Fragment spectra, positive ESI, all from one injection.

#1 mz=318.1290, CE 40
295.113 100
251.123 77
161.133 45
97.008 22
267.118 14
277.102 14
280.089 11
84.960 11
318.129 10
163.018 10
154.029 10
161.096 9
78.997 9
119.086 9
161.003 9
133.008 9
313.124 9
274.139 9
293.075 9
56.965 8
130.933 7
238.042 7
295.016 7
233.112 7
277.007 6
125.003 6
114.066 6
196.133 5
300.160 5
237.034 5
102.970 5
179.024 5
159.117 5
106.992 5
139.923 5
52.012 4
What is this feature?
By mass alone: 161.133 C12H17+, 119.086 C9H11+, 114.066 C4H8N3O+.

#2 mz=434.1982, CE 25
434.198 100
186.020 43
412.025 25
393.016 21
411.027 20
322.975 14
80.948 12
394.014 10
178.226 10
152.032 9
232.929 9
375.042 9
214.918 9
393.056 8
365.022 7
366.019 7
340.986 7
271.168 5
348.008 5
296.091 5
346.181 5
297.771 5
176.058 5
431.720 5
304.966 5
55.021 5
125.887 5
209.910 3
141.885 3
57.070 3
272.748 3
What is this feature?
C21H33NNaO5S+; most likely C21H33NO5S as [M+Na]+. No structure assigned.

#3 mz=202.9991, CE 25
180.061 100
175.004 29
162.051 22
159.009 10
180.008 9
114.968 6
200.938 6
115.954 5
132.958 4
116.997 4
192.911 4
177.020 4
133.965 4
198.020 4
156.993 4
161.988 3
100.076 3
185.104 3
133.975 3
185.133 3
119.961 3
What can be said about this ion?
Reads as metal adduct ion. Confidence 0.57.

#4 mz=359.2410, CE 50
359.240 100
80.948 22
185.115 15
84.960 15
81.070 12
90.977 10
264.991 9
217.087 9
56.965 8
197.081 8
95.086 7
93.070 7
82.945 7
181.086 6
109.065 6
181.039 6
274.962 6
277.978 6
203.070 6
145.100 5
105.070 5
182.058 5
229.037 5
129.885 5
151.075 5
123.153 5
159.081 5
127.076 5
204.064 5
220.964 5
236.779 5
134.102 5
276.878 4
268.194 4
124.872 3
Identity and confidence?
Best ion formula, uncertain: C17H36NaO6+. Another ion of the same compound would help confirm this.

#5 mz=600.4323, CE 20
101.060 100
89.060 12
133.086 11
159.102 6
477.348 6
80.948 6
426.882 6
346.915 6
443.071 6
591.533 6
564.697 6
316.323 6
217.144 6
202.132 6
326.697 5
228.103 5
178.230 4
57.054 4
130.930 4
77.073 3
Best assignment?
C29H62NO11+; most likely C29H58O11 as [M+NH4]+. No structure assigned. This scan alone may not settle the call. Confidence 0.78.
Assigned peaks: 89.060 = C4H9O2+ | 101.060 = C5H9O2+ | 133.086 = C6H13O3+ | 159.102 = C8H15O3+ | 217.144 = C11H21O4+

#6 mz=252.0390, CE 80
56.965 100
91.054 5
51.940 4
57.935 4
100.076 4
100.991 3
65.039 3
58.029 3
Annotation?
Reads as inorganic or metal-containing ion. Confidence 0.80.

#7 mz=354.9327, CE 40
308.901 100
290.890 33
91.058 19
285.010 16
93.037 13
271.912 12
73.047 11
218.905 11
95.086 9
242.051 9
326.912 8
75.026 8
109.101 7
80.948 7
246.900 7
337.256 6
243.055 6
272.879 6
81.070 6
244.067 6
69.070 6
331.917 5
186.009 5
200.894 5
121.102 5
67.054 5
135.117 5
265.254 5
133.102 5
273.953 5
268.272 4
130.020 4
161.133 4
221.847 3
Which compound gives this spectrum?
By mass alone: 109.101 C8H13+, 95.086 C7H11+, 81.070 C6H9+, 69.070 C5H9+.

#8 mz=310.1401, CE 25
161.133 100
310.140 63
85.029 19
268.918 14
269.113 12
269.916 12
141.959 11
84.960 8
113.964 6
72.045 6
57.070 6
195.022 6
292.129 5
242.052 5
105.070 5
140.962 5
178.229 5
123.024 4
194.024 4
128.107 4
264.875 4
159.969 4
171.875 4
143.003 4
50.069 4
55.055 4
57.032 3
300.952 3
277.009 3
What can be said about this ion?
Candidate ion formulas, none certain: C14H20N3O5+ (49% of fragment height). Top candidate: [M+H]+ of C14H19N3O5. If C14H20N3O5+: main product ions: 292.129 C14H18N3O4+, 269.113 C12H17N2O5+, 161.133 C12H17+, 128.107 C7H14NO+, 105.070 C8H9+, 85.029 C4H5O2+, 72.045 C3H6NO+, 57.070 C4H9+.

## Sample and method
Species named by the depositors: Homo sapiens
Project: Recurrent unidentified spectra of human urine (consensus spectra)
